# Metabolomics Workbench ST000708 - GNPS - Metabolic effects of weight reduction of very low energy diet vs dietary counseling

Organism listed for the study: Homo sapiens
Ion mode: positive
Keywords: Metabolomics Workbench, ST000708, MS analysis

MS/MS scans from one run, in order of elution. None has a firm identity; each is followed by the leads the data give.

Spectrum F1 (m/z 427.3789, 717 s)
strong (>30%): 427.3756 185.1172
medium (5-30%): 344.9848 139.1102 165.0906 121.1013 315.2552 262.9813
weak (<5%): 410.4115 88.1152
Tentative formulas, best first: C26H51O4+ 0.61. If right, neutral C26H50O4, [M+H]+. Assuming C26H51O4+: peaks explained: 185.1172 C10H17O3+, 165.0906 C10H13O2+, 121.1013 C9H13+.

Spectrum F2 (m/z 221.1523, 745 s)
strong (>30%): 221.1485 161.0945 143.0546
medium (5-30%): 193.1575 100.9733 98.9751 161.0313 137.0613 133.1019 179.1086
Losses from the precursor: CO to 193.1575. By mass alone: 133.1019 C10H13+.

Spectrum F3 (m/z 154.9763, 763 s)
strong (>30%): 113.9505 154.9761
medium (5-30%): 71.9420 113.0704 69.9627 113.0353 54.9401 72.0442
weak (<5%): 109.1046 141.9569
Reads as inorganic or metal-containing ion. Confidence 0.80.
